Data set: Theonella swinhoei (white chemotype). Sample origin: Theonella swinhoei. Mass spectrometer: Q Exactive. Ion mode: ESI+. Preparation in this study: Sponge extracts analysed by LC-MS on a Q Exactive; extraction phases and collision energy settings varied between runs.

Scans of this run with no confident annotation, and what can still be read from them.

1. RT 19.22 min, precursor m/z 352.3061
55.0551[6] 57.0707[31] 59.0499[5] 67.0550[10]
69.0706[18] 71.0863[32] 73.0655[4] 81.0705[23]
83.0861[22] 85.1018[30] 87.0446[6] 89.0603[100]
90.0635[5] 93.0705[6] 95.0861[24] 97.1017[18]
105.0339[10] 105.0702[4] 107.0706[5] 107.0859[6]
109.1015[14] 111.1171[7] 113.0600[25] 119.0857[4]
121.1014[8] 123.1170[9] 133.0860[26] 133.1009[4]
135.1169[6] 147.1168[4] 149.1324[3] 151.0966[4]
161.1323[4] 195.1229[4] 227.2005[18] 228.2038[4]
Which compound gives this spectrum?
Fragments with one fitting formula: 135.1169 C10H15+, 123.1170 C9H15+, 121.1014 C9H13+, 113.0600 C6H9O2+, 111.1171 C8H15+, 109.1015 C8H13+, 107.0859 C8H11+, 97.1017 C7H13+, 95.0861 C7H11+, 93.0705 C7H9+, 89.0603 C4H9O2+, 87.0446 C4H7O2+, 85.1018 C6H13+, 83.0861 C6H11+, 81.0705 C6H9+, 71.0863 C5H11+, 69.0706 C5H9+, 67.0550 C5H7+, 57.0707 C4H9+, 55.0551 C4H7+. Commonly read as 89.0603 (polyethylene glycol unit), though other structures fit.

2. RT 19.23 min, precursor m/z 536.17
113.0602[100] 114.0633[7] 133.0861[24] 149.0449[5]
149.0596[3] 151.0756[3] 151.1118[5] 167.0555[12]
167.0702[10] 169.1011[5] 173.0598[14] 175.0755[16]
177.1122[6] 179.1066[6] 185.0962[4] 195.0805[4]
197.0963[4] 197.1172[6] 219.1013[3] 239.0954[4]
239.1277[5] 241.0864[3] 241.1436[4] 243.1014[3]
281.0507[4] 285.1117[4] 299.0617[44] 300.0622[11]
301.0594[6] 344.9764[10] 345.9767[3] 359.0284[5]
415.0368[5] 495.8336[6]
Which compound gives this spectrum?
Likely siloxane background ion. (p = 0.95)

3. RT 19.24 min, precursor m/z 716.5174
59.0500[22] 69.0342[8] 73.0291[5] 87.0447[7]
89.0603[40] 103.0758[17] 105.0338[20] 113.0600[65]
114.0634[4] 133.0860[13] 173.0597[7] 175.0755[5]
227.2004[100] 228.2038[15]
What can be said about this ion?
Fragments with one fitting formula: 113.0600 C6H9O2+, 103.0758 C5H11O2+, 89.0603 C4H9O2+, 87.0447 C4H7O2+, 69.0342 C4H5O+, 59.0500 C3H7O+. Commonly read as 89.0603 (polyethylene glycol unit), though other structures fit.

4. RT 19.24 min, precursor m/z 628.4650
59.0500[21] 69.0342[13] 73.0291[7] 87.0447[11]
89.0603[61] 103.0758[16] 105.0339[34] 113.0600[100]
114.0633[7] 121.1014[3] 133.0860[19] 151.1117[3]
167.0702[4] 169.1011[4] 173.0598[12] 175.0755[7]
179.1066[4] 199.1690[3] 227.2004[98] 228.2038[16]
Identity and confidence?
Fragments with one fitting formula: 113.0600 C6H9O2+, 103.0758 C5H11O2+, 89.0603 C4H9O2+, 87.0447 C4H7O2+, 73.0291 C3H5O2+, 69.0342 C4H5O+, 59.0500 C3H7O+. Commonly read as 89.0603 (polyethylene glycol unit), though other structures fit.

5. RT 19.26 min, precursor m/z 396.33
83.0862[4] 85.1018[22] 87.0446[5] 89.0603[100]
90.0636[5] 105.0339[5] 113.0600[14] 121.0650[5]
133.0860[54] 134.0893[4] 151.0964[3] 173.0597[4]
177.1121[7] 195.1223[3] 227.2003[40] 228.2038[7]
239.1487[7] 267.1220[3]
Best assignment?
Fragments with one fitting formula: 113.0600 C6H9O2+, 89.0603 C4H9O2+, 87.0446 C4H7O2+, 85.1018 C6H13+. Commonly read as 89.0603 (polyethylene glycol unit), though other structures fit.

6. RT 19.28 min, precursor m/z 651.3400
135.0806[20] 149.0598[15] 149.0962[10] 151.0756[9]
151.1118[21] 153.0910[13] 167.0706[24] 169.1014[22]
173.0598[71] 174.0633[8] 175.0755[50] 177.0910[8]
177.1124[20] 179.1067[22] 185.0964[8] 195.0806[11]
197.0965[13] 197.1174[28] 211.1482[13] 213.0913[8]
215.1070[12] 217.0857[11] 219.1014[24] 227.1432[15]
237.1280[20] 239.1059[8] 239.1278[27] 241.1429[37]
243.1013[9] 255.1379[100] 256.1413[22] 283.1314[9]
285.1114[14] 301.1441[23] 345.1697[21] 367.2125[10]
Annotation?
Fragments with one fitting formula: 169.1014 C13H13+.

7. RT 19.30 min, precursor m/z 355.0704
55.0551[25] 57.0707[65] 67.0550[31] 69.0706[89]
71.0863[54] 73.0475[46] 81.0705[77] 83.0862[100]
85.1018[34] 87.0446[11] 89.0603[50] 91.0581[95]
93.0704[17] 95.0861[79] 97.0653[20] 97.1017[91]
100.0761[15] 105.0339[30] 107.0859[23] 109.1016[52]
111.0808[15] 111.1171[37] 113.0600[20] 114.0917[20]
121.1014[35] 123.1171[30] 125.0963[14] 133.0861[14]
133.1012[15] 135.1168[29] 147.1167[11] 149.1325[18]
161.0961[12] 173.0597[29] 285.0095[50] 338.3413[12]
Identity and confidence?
Fragments with one fitting formula: 149.1325 C11H17+, 135.1168 C10H15+, 123.1171 C9H15+, 121.1014 C9H13+, 114.0917 C6H12NO+, 113.0600 C6H9O2+, 111.1171 C8H15+, 111.0808 C7H11O+, 109.1016 C8H13+, 107.0859 C8H11+, 100.0761 C5H10NO+, 97.1017 C7H13+, 97.0653 C6H9O+, 95.0861 C7H11+, 93.0704 C7H9+, 89.0603 C4H9O2+, 87.0446 C4H7O2+, 85.1018 C6H13+, 83.0862 C6H11+, 81.0705 C6H9+, 71.0863 C5H11+, 69.0706 C5H9+, 67.0550 C5H7+, 57.0707 C4H9+, 55.0551 C4H7+. Commonly read as 89.0603 (polyethylene glycol unit), though other structures fit.

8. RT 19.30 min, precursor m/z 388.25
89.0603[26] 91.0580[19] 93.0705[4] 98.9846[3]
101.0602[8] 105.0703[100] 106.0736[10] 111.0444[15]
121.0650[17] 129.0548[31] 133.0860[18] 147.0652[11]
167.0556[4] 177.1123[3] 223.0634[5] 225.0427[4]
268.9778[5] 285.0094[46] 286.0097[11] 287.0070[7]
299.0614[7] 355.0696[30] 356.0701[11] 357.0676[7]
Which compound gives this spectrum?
Fragments with one fitting formula: 121.0650 C8H9O+, 111.0444 C6H7O2+, 105.0703 C8H9+, 101.0602 C5H9O2+, 89.0603 C4H9O2+. Commonly read as 89.0603 (polyethylene glycol unit), though other structures fit.

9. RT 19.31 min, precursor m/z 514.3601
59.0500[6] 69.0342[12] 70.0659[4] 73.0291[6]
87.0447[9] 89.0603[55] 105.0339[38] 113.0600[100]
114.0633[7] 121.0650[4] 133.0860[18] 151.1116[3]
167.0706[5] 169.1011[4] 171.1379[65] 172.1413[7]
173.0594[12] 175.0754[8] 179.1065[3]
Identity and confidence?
Fragments with one fitting formula: 113.0600 C6H9O2+, 89.0603 C4H9O2+, 87.0447 C4H7O2+, 73.0291 C3H5O2+, 69.0342 C4H5O+, 59.0500 C3H7O+. Commonly read as 89.0603 (polyethylene glycol unit), though other structures fit.

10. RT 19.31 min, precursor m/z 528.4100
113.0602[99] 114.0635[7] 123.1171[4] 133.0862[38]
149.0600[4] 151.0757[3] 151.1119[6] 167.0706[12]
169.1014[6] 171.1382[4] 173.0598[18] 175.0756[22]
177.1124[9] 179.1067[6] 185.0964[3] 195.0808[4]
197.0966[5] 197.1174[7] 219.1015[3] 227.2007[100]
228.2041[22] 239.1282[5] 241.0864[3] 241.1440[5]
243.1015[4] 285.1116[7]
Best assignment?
Fragments with one fitting formula: 169.1014 C13H13+, 113.0602 C6H9O2+.

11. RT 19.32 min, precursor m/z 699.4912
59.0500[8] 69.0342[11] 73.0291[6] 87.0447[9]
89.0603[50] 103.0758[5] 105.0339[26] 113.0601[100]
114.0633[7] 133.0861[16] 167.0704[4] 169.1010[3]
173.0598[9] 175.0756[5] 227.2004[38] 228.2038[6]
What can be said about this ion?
Fragments with one fitting formula: 113.0601 C6H9O2+, 89.0603 C4H9O2+, 87.0447 C4H7O2+, 73.0291 C3H5O2+, 69.0342 C4H5O+, 59.0500 C3H7O+. Commonly read as 89.0603 (polyethylene glycol unit), though other structures fit.

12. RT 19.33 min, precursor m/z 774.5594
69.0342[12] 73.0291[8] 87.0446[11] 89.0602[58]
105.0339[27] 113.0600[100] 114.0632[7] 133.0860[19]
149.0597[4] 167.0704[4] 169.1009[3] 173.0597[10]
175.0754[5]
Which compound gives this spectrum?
Fragments with one fitting formula: 113.0600 C6H9O2+, 89.0602 C4H9O2+, 87.0446 C4H7O2+, 73.0291 C3H5O2+, 69.0342 C4H5O+. Commonly read as 89.0602 (polyethylene glycol unit), though other structures fit.

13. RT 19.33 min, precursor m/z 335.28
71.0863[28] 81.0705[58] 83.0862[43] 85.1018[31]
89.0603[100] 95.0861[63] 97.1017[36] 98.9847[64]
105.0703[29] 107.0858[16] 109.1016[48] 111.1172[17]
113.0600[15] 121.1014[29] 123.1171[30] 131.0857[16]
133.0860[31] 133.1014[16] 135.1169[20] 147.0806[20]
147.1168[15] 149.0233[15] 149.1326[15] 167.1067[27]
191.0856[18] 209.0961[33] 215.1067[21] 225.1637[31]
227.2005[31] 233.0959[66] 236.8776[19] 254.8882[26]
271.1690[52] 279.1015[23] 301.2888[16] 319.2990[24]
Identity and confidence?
Fragments with one fitting formula: 135.1169 C10H15+, 131.0857 C10H11+, 123.1171 C9H15+, 121.1014 C9H13+, 113.0600 C6H9O2+, 111.1172 C8H15+, 109.1016 C8H13+, 107.0858 C8H11+, 105.0703 C8H9+, 97.1017 C7H13+, 95.0861 C7H11+, 89.0603 C4H9O2+, 85.1018 C6H13+, 83.0862 C6H11+, 81.0705 C6H9+, 71.0863 C5H11+. Commonly read as 89.0603 (polyethylene glycol unit), though other structures fit.

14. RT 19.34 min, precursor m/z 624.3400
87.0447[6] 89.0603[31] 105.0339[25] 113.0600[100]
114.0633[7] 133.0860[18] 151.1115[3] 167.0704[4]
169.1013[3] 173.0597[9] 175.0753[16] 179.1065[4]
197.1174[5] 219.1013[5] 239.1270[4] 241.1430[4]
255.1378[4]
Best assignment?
Fragments with one fitting formula: 113.0600 C6H9O2+, 89.0603 C4H9O2+, 87.0447 C4H7O2+. Commonly read as 89.0603 (polyethylene glycol unit), though other structures fit.

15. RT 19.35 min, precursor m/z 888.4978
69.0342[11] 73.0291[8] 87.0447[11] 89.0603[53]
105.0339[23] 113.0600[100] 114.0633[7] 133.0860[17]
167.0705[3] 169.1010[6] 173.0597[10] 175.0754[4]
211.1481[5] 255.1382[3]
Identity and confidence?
Fragments with one fitting formula: 113.0600 C6H9O2+, 89.0603 C4H9O2+, 87.0447 C4H7O2+, 73.0291 C3H5O2+, 69.0342 C4H5O+. Commonly read as 89.0603 (polyethylene glycol unit), though other structures fit.

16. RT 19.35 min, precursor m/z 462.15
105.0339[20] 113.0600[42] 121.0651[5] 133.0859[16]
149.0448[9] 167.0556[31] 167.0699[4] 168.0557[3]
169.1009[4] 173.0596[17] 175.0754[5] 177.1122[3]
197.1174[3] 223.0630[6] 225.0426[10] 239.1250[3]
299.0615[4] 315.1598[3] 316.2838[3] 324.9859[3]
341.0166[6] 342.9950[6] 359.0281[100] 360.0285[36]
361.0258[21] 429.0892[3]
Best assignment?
Likely siloxane background ion. (p = 0.95)
